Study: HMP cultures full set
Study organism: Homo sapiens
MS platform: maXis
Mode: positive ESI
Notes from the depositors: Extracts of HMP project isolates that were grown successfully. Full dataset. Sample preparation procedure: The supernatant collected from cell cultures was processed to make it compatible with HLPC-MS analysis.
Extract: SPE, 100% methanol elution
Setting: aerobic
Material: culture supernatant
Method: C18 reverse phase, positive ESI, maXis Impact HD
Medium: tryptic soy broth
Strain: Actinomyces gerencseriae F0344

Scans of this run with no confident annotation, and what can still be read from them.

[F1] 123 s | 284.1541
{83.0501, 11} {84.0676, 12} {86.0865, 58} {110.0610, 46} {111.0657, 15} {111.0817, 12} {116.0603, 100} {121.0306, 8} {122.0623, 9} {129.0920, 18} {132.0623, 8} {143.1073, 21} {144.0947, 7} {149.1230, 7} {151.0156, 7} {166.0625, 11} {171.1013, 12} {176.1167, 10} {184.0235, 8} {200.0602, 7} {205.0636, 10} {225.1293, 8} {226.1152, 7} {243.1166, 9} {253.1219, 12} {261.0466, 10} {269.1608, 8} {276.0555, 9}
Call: Fragments with one fitting formula: 110.0610 C6H8NO+, 83.0501 C5H7O+. No confident formula. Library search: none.

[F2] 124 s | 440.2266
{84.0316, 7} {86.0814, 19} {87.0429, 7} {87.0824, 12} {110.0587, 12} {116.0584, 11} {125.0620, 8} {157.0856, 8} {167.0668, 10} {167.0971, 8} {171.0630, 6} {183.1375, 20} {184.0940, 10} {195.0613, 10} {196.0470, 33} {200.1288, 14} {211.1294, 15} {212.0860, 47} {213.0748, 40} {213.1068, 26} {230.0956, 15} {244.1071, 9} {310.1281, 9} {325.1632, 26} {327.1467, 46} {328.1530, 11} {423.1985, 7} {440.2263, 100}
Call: Precursor loses NH3 to 423.1985. Fragments with one fitting formula: 87.0429 C4H7O2+. No confident formula. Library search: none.

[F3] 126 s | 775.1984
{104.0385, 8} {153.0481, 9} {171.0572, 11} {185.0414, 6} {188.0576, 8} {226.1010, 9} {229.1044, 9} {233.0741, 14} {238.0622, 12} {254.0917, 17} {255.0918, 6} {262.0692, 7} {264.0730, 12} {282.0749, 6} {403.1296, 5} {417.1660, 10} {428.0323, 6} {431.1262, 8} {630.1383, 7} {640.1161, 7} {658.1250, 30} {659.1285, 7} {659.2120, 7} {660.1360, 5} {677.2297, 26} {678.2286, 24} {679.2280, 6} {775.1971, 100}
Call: No confident formula. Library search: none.

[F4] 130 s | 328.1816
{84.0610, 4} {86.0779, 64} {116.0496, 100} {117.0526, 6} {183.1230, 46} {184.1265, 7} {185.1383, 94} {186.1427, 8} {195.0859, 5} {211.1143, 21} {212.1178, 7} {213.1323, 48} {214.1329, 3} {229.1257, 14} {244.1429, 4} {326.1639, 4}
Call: Best ion formula, uncertain: C19H23FN3O+. A better scan would help confirm this. Much of the strong signal is not assigned to this ion.

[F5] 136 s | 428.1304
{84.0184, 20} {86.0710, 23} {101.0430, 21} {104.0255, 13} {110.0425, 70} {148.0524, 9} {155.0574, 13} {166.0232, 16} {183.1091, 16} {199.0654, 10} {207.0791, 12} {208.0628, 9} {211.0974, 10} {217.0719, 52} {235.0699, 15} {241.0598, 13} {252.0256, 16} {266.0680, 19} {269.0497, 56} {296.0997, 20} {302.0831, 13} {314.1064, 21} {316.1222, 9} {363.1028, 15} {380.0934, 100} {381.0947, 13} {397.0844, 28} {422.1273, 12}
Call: Precursor loses C12H20O10 to 104.0255. Fragments with one fitting formula: 166.0232 C6H4N3O3+. No confident formula. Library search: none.

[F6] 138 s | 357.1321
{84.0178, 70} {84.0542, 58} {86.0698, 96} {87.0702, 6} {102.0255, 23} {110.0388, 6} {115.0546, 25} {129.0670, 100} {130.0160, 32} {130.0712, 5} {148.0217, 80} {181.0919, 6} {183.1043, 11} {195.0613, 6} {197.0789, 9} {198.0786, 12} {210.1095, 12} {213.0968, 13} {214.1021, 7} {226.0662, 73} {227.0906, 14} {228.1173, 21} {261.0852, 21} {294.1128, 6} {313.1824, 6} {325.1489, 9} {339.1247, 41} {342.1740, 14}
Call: Fragments with one fitting formula: 115.0546 C9H7+, 86.0698 C3H8N3+, 84.0542 C3H6N3+. No confident formula. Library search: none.

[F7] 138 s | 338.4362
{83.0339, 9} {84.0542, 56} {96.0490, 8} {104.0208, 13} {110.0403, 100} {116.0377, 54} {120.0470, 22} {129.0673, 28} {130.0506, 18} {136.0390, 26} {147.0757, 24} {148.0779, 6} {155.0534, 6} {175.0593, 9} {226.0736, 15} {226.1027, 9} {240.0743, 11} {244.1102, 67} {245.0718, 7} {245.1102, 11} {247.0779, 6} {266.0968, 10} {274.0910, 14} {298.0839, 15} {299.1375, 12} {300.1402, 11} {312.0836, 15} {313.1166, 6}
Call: Fragments with one fitting formula: 84.0542 C3H6N3+. No confident formula. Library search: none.

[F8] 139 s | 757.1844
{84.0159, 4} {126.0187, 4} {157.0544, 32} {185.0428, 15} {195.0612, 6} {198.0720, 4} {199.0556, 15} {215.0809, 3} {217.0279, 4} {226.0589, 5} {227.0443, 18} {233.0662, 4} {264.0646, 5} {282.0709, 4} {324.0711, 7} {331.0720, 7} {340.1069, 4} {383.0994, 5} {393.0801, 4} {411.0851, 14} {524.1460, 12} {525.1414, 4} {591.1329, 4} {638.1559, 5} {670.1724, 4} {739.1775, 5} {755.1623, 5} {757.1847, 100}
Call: Fragments with one fitting formula: 126.0187 C5H4NO3+. No confident formula. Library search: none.

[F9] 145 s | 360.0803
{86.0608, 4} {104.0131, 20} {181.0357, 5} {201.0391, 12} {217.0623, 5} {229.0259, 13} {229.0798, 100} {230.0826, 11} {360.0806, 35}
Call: No confident formula. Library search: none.

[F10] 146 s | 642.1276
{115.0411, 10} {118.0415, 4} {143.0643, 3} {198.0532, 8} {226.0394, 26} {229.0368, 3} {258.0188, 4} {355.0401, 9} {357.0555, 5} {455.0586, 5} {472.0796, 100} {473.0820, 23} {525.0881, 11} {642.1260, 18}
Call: Candidate ion formulas, none certain: C30H28NO13S+, score 0.15. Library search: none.

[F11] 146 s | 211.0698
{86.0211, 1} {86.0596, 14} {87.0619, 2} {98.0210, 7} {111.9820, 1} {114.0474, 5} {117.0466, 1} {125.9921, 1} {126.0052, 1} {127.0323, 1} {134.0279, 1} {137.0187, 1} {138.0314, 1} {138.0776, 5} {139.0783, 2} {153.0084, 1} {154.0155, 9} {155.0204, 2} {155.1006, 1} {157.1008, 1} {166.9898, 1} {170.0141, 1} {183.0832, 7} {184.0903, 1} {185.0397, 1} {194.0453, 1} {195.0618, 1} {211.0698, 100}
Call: Fragments with one fitting formula: 86.0596 C4H8NO+. No confident formula. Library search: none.

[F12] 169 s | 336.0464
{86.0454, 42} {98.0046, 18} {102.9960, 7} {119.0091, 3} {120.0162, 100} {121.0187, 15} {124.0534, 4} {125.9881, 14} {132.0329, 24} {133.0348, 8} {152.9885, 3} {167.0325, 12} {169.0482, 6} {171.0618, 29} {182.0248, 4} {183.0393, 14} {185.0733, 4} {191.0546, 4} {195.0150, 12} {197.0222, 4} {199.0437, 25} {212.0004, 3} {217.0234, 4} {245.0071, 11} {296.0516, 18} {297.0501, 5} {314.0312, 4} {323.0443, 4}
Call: No confident formula. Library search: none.

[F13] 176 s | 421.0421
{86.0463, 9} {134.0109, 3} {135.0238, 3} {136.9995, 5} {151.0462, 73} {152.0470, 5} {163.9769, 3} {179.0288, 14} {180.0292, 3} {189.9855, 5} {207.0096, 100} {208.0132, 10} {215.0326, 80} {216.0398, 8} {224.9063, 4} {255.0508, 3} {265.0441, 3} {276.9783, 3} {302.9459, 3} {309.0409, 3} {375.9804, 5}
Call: No confident formula. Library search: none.

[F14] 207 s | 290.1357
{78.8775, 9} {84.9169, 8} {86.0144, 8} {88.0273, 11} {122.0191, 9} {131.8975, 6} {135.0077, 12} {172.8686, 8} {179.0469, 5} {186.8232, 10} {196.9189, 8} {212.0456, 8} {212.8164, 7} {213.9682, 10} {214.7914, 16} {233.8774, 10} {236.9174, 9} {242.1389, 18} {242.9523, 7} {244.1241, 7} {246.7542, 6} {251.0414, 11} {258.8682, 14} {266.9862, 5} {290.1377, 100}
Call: Best ion formula, uncertain: C14H21NNaO4+.

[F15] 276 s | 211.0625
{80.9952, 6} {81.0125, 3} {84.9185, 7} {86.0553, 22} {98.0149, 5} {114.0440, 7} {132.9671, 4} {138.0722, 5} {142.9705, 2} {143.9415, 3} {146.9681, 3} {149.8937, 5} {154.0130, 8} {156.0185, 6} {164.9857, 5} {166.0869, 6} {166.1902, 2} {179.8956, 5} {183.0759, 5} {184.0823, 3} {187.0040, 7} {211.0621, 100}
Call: No confident formula. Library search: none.

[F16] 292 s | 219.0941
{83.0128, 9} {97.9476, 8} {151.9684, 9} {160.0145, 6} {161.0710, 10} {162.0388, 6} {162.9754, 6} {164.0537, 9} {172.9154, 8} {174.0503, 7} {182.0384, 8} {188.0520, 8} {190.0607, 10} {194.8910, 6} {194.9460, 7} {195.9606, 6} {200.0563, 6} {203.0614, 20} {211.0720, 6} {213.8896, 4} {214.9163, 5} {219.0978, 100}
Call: Precursor loses CH5N to 188.0520. No confident formula. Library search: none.

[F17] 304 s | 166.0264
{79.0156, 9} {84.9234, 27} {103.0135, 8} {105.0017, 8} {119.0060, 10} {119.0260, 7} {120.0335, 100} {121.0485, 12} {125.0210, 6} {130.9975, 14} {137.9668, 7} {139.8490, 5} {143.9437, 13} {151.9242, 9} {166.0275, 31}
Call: Best ion formula, uncertain: C4H9NO4P+.

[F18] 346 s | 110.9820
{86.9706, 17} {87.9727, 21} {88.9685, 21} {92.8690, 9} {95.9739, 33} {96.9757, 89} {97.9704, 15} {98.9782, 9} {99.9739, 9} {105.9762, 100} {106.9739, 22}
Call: Likely inorganic or metal-containing ion. Confidence 0.80.

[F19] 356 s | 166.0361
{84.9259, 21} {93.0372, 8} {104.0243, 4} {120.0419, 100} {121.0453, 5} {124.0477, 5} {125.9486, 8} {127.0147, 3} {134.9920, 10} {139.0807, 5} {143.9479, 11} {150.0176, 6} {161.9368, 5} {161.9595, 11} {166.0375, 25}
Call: No confident formula. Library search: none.
